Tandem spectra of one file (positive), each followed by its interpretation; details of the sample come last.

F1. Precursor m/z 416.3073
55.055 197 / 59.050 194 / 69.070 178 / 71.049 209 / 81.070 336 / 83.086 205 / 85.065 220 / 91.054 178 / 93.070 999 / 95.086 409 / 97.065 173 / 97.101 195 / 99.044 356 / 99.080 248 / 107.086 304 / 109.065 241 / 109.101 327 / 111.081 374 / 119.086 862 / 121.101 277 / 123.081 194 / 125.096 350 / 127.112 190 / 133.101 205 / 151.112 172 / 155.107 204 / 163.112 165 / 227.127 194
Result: Fragments with one fitting formula: 133.101 C10H13+, 119.086 C9H11+, 109.101 C8H13+, 107.086 C8H11+, 97.101 C7H13+, 95.086 C7H11+, 93.070 C7H9+, 91.054 C7H7+, 83.086 C6H11+, 81.070 C6H9+, 69.070 C5H9+, 59.050 C3H7O+, 55.055 C4H7+. Possible markers: 91.054 (benzyl or tropylium). No formula scored well. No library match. Retention time: 3.8 min.

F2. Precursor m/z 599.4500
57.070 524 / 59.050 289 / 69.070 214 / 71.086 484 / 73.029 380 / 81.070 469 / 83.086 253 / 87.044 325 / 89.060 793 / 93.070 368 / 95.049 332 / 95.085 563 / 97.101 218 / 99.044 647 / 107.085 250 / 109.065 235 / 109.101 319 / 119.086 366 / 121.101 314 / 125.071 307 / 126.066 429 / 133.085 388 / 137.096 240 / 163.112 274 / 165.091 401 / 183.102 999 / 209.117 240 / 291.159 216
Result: Fragments with one fitting formula: 119.086 C9H11+, 109.101 C8H13+, 107.085 C8H11+, 97.101 C7H13+, 95.085 C7H11+, 93.070 C7H9+, 89.060 C4H9O2+, 87.044 C4H7O2+, 83.086 C6H11+, 81.070 C6H9+, 73.029 C3H5O2+, 71.086 C5H11+, 69.070 C5H9+, 59.050 C3H7O+, 57.070 C4H9+. Possible markers: 89.060 (polyethylene glycol unit). Tentative formulas, best first: C34H63O8+ 0.35. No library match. Retention time: 5.5 min.

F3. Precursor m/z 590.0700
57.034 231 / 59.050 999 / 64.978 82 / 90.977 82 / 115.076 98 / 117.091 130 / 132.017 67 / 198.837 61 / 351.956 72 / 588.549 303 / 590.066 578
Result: Fragments with one fitting formula: 59.050 C3H7O+, 57.034 C3H5O+. No formula scored well. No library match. Retention time: 6.5 min.

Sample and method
Organism or sample type: Homo sapiens
Acquired on: Q Exactive
Study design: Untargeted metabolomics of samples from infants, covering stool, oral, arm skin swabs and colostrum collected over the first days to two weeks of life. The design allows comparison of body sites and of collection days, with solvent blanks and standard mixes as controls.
Run details: extract: ethanol-water (9:1); method: C18 reverse phase, positive ESI, Q Exactive; time: day 6; material: arm skin swab
